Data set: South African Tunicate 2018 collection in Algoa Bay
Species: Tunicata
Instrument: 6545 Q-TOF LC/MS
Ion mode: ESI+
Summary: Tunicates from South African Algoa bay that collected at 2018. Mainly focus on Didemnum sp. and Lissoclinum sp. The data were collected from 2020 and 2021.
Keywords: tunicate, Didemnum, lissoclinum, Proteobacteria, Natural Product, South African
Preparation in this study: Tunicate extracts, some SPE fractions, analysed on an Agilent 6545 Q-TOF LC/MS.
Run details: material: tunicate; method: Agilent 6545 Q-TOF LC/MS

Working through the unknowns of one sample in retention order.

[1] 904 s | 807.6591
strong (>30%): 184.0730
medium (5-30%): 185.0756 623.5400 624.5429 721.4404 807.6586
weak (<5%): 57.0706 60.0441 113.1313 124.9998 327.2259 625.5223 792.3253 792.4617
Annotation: Probably PC 36:0, C44H88NO8P, as [M+NH4]+. (p = 0.86).
Annotated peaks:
- 807.6586 C44H92N2O8P+ (precursor)
- 623.5400 C35H76O6P+
- 184.0730 C5H15NO4P+

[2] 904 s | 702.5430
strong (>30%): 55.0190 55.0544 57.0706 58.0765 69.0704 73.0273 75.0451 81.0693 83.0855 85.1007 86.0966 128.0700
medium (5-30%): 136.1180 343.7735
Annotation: Best ion formula, uncertain: C39H77NO7P+. Class: Glycerophospholipids. (p = 0.72).
Annotated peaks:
- 85.1007 C6H13+
- 83.0855 C6H11+
- 81.0693 C6H9+
- 69.0704 C5H9+
- 57.0706 C4H9+
- 55.0544 C4H7+

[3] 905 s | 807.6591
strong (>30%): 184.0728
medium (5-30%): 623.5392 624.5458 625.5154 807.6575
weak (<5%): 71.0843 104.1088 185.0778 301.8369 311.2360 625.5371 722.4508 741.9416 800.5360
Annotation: Probably PC 36:0, C44H88NO8P, as [M+NH4]+. (p = 0.86).
Annotated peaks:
- 807.6575 C44H92N2O8P+ (precursor)
- 625.5154 C34H74O7P+
- 623.5392 C35H76O6P+
- 184.0728 C5H15NO4P+

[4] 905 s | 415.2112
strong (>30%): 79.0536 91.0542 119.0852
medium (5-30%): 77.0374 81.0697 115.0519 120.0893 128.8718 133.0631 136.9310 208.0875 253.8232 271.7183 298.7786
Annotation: Best ion formula, uncertain: C24H31O6+. (p = 0.79).
Possible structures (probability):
- 0.06 CCc1ccc(C2OC3COC(c4ccc(CC)cc4)OC3C(C(O)CO)O2)cc1 as [M+H]+
- 0.04 Schizandrin, COc1cc2c(c(OC)c1OC)-c1c(cc(OC)c(OC)c1OC)CC(C)(O)C(C)C2 as [M+H-H2O]+
- 0.90 other
Annotated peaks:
- 208.0875 C15H12O+•
- 119.0852 C9H11+
- 91.0542 C7H7+
- 81.0697 C6H9+
- 79.0536 C6H7+

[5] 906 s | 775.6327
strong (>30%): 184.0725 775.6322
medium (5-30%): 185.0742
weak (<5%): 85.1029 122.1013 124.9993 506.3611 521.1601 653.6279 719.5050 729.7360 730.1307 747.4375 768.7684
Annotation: The ion is C43H88N2O7P+. This scan alone may not settle the call. (p = 0.95).
Annotated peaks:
- 775.6322 C43H88N2O7P+ (precursor)
- 184.0725 C5H15NO4P+

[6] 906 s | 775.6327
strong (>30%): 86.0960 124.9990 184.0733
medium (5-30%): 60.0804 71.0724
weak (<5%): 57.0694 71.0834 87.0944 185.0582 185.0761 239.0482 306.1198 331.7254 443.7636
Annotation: Probably SM 38:1;O3, C43H88N2O7P, as [M]+. (p = 0.79).
Annotated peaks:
- 184.0733 C5H15NO4P+
- 86.0960 C5H12N+
- 60.0804 C3H10N+
- 57.0694 C4H9+

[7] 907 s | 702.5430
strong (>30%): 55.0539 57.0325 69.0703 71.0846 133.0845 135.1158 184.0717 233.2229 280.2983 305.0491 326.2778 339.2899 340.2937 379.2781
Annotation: The ion is C39H77NO7P+. This scan alone may not settle the call.

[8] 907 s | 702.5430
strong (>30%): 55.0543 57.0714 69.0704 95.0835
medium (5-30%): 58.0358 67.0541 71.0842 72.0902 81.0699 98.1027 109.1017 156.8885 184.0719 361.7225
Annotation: Ion C39H77NO7P+, likely [M+NH4]+ of C39H73O7P; structure open. (p = 0.75).
Annotated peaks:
- 184.0719 C9H12O4+•
- 109.1017 C8H13+
- 81.0699 C6H9+
- 69.0704 C5H9+
- 67.0541 C5H7+
- 55.0543 C4H7+

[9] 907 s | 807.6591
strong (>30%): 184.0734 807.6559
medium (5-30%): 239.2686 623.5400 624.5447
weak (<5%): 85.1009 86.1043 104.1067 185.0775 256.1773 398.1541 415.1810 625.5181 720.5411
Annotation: Probably PC 36:0, C44H88NO8P, as [M+NH4]+. (p = 0.84).
Annotated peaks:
- 807.6559 C44H92N2O8P+ (precursor)
- 623.5400 C35H76O6P+
- 184.0734 C5H15NO4P+
- 104.1067 C5H14NO+

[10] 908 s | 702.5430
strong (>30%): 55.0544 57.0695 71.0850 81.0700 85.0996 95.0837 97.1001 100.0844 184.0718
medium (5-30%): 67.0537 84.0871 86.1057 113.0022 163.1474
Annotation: Best ion formula, uncertain: C39H77NO7P+. Class: Glycerophospholipids. (p = 0.80).
Annotated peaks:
- 184.0718 C9H12O4+•
- 163.1474 C12H19+
- 81.0700 C6H9+
- 71.0850 C5H11+
- 67.0537 C5H7+
- 57.0695 C4H9+
- 55.0544 C4H7+

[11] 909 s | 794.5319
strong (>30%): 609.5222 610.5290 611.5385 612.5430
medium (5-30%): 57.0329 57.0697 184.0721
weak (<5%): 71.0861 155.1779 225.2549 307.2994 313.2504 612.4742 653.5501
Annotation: Tentatively the lipid PS O-38:6 (C44H76NO9P, [M+H]+). (p = 0.61).
Annotated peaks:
- 611.5385 C41H71O3+
- 610.5290 C37H73NO3P+
- 184.0721 C9H12O4+•
- 57.0697 C4H9+
- 57.0329 C3H5O+

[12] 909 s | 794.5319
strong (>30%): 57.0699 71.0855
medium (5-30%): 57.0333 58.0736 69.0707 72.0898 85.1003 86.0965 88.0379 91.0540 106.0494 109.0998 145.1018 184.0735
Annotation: Fragments with one fitting formula: 145.1018 C11H13+, 106.0494 C3H8NO3+, 91.0540 C7H7+, 86.0965 C5H12N+, 85.1003 C6H13+, 71.0855 C5H11+, 69.0707 C5H9+, 57.0699 C4H9+, 57.0333 C3H5O+.

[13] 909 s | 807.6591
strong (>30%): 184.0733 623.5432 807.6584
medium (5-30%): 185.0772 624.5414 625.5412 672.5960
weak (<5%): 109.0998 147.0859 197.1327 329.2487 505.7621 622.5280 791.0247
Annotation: Probably PC 36:0, C44H88NO8P, as [M+NH4]+. (p = 0.81).
Annotated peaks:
- 807.6584 C44H92N2O8P+ (precursor)
- 329.2487 C22H33O2+
- 184.0733 C5H15NO4P+

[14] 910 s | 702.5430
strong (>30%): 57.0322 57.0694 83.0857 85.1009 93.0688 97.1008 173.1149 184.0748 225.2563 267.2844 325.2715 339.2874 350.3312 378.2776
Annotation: Best ion formula, uncertain: C39H77NO7P+.

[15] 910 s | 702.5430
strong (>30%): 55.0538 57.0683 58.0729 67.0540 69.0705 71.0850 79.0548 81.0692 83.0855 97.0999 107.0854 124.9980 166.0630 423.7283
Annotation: Best ion formula, uncertain: C39H77NO7P+. Class: Glycerophospholipids. (p = 0.61).
Annotated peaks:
- 166.0630 C5H13NO3P+
- 107.0854 C8H11+
- 83.0855 C6H11+
- 81.0692 C6H9+
- 79.0548 C6H7+
- 71.0850 C5H11+
- 69.0705 C5H9+
- 67.0540 C5H7+
- 55.0538 C4H7+

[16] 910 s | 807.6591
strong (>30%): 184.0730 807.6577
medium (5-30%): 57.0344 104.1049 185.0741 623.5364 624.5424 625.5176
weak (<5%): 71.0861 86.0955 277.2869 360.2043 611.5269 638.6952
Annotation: Probably PC 36:0, C44H88NO8P, as [M+NH4]+. (p = 0.85).
Annotated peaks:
- 807.6577 C44H92N2O8P+ (precursor)
- 625.5176 C34H74O7P+
- 623.5364 C35H76O6P+
- 184.0730 C5H15NO4P+
- 57.0344 C3H5O+

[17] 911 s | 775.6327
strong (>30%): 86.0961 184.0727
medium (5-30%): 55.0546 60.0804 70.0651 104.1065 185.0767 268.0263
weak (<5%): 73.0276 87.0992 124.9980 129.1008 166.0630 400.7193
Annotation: The ion is C43H88N2O7P+. This scan alone may not settle the call. (p = 0.95).
Annotated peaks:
- 184.0727 C5H15NO4P+
- 124.9980 C4HN2O3+
- 104.1065 C5H14NO+
- 86.0961 C5H12N+
- 73.0276 C3H5O2+
- 70.0651 C4H8N+
- 60.0804 C3H10N+
- 55.0546 C4H7+

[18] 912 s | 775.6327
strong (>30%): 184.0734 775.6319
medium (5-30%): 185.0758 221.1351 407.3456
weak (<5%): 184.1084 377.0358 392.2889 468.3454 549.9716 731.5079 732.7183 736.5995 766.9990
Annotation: Probably SM 38:1;O3, C43H87N2O7P, as [M+H]+. (p = 0.80).
Annotated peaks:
- 775.6319 C43H88N2O7P+ (precursor)
- 184.0734 C5H15NO4P+

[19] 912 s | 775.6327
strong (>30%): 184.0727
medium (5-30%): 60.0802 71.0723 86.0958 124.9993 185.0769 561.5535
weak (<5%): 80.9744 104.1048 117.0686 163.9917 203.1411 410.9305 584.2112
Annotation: Probably SM 38:1;O3, C43H88N2O7P, as [M]+. (p = 0.81).
Annotated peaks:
- 184.0727 C5H15NO4P+
- 124.9993 C2H6O4P+
- 86.0958 C5H12N+
- 60.0802 C3H10N+

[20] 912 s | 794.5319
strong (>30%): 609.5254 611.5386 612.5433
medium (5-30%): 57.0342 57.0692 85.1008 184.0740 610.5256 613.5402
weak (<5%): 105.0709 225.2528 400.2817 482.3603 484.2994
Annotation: Tentatively the lipid PS O-38:6 (C44H76NO9P, [M+H]+). (p = 0.60).
Annotated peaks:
- 613.5402 C37H73O6+
- 611.5386 C41H71O3+
- 609.5254 C41H69O3+
- 400.2817 C18H43NO6P+
- 184.0740 C5H15NO4P+
- 85.1008 C6H13+
- 57.0692 C4H9+
- 57.0342 C3H5O+

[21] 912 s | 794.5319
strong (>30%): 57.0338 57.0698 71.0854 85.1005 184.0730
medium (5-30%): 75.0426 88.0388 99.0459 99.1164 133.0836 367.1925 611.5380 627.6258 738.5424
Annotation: Fragments with one fitting formula: 99.1164 C7H15+, 88.0388 C3H6NO2+, 85.1005 C6H13+, 71.0854 C5H11+, 57.0698 C4H9+, 57.0338 C3H5O+.

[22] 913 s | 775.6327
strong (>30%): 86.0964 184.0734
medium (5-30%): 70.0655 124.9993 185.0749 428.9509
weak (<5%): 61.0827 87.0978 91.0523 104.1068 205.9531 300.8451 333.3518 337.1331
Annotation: Probably SM 38:1;O3, C43H88N2O7P, as [M]+. (p = 0.81).
Annotated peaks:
- 184.0734 C5H15NO4P+
- 124.9993 C2H6O4P+
- 104.1068 C5H14NO+
- 86.0964 C5H12N+
- 70.0655 C4H8N+

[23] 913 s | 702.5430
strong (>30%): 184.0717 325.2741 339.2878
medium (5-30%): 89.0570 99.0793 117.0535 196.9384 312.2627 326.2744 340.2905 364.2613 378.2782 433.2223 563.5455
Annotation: Probably PE O-34:2, C39H76NO7P, as [M+H]+.

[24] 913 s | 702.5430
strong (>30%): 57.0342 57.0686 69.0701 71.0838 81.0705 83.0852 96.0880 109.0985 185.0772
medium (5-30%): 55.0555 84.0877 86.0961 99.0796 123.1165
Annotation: Best ion formula, uncertain: C39H77NO7P+. Class: Glycerophospholipids. (p = 0.81).
Annotated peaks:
- 123.1165 C9H15+
- 99.0796 C6H11O+
- 83.0852 C6H11+
- 81.0705 C6H9+
- 69.0701 C5H9+
- 57.0342 C3H5O+

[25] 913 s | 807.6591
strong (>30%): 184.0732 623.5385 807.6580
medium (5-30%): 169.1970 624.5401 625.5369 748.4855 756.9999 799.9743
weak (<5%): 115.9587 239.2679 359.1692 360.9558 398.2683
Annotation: Probably PC 36:0, C44H88NO8P, as [M+NH4]+. (p = 0.81).
Annotated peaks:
- 807.6580 C44H92N2O8P+ (precursor)
- 623.5385 C35H76O6P+
- 184.0732 C5H15NO4P+

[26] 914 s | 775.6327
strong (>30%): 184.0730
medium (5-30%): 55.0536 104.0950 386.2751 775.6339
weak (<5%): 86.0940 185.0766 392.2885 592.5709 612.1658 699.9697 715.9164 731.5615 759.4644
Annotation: Probably SM 38:1;O3, C43H88N2O7P, as [M]+. (p = 0.82).
Annotated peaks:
- 775.6339 C43H88N2O7P+ (precursor)
- 184.0730 C5H15NO4P+
- 55.0536 C4H7+

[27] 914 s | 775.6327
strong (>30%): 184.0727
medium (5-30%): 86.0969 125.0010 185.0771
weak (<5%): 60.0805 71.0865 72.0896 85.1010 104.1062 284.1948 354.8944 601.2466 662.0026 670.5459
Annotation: Probably SM 38:1;O3, C43H88N2O7P, as [M]+. (p = 0.83).
Annotated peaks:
- 184.0727 C5H15NO4P+
- 104.1062 C5H14NO+
- 86.0969 C5H12N+

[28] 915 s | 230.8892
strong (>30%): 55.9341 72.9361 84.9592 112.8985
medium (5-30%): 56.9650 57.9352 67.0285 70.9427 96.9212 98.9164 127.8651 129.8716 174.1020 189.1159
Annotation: Likely inorganic or metal-containing ion. (p = 0.80)

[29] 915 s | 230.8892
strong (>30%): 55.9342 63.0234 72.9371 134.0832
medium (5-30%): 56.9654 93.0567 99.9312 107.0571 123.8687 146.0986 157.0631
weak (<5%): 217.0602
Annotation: Likely inorganic or metal-containing ion. This scan alone may not settle the call. (p = 0.78)
